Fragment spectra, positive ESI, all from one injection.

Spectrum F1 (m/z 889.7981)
[575.555, 7]
[576.554, 15]
[588.918, 4]
[589.604, 52] <C39H77N2O+>
[590.562, 100]
[591.573, 5] <C39H75O3+>
[592.659, 8]
[601.567, 5] <C39H73N2O2+>
[602.606, 10]
[603.628, 18]
[604.576, 39]
[617.695, 6] <C44H89+>
[618.600, 12]
[872.819, 37]
Tentative composition C55H105N2O6+. This ion alone may not settle the call. Eluted at 27.9 min.

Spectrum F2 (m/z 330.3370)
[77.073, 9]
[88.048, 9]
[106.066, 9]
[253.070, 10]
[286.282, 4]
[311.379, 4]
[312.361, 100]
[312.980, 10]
Tentative composition C20H44NO2+. Some main peaks are unassigned, so the spectrum may be mixed. Eluted at 28.1 min.

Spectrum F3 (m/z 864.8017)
[537.495, 3]
[549.568, 3]
[563.497, 11]
[565.519, 100] <C36H69O4+>
[577.511, 82]
[591.521, 74] <C37H69NO4+•>
[593.547, 4]
[605.590, 7] <C40H77O3+>
[847.712, 9]
The ion is C54H106NO6+. This scan alone may not settle the call. Eluted at 28.4 min.

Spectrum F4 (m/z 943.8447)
[255.227, 8]
[291.232, 10] <C19H31O2+>
[341.199, 4]
[577.654, 9]
[581.023, 5]
[615.585, 21] <C40H75N2O2+>
[616.586, 6]
[633.730, 12] <C45H93+>
[642.677, 4]
[643.700, 24]
[645.987, 12]
[659.546, 63]
[673.622, 25]
[674.542, 8]
[687.699, 20]
[725.550, 12]
[800.734, 9]
[830.998, 4]
[856.898, 14]
[876.341, 14]
[882.035, 7]
[883.864, 100]
[884.586, 6]
[897.757, 29]
[907.986, 6]
[908.889, 29]
[925.835, 59] <C59H109N2O5+>
[926.758, 28]
Tentative composition C59H111N2O6+. This ion alone may not settle the call. Eluted at 28.2 min.

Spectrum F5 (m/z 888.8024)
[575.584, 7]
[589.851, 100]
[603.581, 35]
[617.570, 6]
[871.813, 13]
Tentative composition C56H106NO6+. Some main peaks are unassigned, so the spectrum may be mixed. Eluted at 28.0 min.

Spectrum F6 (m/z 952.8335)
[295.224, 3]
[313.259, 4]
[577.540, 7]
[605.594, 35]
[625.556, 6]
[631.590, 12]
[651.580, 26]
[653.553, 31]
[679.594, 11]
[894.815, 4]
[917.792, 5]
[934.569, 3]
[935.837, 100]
Tentative composition C61H110NO6+. This scan alone may not settle the call. Eluted at 28.1 min.

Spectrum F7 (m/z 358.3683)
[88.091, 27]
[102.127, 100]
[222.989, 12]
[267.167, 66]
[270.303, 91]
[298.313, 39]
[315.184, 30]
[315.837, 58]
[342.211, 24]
The ion is C22H48NO2+. Eluted at 28.0 min.

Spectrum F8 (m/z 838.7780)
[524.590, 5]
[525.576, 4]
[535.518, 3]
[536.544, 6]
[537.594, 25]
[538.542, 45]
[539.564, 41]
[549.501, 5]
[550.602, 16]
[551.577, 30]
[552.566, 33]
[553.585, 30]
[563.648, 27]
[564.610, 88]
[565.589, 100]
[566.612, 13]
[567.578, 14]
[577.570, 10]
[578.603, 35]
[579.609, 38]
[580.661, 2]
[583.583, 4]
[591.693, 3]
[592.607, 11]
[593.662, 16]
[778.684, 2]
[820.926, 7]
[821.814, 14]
Tentative composition C52H102NO6+. The selected precursor is its M+2 isotope peak. Eluted at 28.1 min.

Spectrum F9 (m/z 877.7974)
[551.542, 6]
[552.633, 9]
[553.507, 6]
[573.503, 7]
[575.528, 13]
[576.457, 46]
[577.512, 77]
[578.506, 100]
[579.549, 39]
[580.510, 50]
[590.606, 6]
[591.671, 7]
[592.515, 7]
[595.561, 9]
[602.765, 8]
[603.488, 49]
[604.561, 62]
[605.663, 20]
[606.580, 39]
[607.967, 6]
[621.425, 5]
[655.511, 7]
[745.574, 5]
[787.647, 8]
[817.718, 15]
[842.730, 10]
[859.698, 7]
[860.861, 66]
Tentative composition C54H105N2O6+. This ion alone may not settle the call. Eluted at 28.0 min.

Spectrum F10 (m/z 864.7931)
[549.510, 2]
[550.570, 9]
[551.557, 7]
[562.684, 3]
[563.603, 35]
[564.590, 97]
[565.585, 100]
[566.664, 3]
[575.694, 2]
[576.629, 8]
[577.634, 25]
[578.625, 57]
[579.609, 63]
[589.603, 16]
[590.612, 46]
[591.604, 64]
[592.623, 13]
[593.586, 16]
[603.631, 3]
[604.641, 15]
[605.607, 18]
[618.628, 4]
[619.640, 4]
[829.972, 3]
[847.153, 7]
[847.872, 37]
Tentative composition C54H104NO6+. The selected precursor is its M+2 isotope peak. Eluted at 28.0 min.

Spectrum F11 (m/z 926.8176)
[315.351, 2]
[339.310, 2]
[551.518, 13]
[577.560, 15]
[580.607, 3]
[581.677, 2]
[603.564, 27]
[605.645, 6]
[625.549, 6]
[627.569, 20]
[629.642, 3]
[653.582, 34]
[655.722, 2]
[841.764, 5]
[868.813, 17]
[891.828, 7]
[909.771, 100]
Tentative composition C59H108NO6+. Eluted at 28.1 min.

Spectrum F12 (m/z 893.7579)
[95.086, 1] <C7H11+>
[109.101, 1] <C8H13+>
[121.102, 1] <C9H13+>
[135.117, 1] <C10H15+>
[251.237, 1] <C17H31O+>
[265.253, 1] <C18H33O+>
[341.353, 5]
[342.356, 3]
[575.503, 1]
[577.520, 1]
[589.520, 12]
[591.535, 1]
[597.488, 1]
[599.500, 1] <C37H68NaO4+>
[601.518, 1]
[603.536, 6] <C39H71O4+>
[605.600, 2]
[606.602, 3]
[607.611, 2]
[611.502, 14] <C38H68NaO4+>
[613.514, 1]
[615.535, 1]
[617.550, 1]
[623.503, 1] <C39H68NaO4+>
[625.517, 6] <C39H70NaO4+>
[637.519, 1] <C40H70NaO4+>
[639.535, 1]
[893.758, 100] <precursor>
Likely formula C56H102O6 ([M+Na]+, ion C56H102NaO6+). Eluted at 28.1 min.

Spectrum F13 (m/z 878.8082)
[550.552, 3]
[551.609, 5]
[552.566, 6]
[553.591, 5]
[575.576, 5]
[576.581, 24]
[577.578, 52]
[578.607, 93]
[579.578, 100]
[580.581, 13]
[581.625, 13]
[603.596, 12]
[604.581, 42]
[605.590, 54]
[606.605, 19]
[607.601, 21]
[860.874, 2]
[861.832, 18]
Tentative composition C55H106NO6+. The selected precursor is its M+2 isotope peak. Eluted at 28.4 min.

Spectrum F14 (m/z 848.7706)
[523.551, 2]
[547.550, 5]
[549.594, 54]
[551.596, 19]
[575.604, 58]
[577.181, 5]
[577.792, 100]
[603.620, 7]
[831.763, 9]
Tentative composition C53H102NO6+. Eluted at 27.9 min.

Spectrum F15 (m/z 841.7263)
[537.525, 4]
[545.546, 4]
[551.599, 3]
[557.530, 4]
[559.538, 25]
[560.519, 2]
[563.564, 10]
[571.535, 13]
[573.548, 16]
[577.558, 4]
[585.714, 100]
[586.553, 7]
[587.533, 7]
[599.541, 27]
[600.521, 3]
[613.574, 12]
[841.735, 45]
The ion is C52H98NaO6+. This scan alone may not settle the call. Eluted at 28.0 min.

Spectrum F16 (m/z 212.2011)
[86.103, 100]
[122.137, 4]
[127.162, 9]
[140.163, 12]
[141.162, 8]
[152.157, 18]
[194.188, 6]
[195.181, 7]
Tentative composition C13H26NO+. Some main peaks are unassigned, so the spectrum may be mixed. Eluted at 28.1 min.

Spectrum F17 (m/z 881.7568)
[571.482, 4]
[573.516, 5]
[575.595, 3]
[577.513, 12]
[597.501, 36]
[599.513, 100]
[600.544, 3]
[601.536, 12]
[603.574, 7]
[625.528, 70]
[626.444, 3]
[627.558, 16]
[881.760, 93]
The ion is C55H102NaO6+. This scan alone may not settle the call. Some main peaks are unassigned, so the spectrum may be mixed. Eluted at 28.4 min.

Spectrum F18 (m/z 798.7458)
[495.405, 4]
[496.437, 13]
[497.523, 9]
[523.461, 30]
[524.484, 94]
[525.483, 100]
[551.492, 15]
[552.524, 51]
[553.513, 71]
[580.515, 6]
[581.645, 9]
Tentative composition C49H98NO6+. The selected precursor is its M+2 isotope peak. Eluted at 27.9 min.

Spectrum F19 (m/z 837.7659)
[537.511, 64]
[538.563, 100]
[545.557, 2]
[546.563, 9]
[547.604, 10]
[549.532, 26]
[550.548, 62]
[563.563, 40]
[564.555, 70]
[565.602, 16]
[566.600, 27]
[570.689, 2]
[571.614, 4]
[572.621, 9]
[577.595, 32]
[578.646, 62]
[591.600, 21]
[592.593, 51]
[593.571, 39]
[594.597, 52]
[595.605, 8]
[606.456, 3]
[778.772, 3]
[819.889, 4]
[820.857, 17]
Tentative composition C51H101N2O6+. This ion alone may not settle the call. Eluted at 27.9 min.

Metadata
Organism: Homo sapiens
Acquired on: LTQ Orbitrap Velos
Study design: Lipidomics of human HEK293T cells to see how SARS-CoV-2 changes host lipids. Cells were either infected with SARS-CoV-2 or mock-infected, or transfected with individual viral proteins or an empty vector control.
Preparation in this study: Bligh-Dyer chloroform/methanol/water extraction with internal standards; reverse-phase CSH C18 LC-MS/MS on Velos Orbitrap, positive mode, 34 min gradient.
This injection: material: cells; time: 48 h; treatment: empty vector control (PLVX); strain: HEK293T
Dataset: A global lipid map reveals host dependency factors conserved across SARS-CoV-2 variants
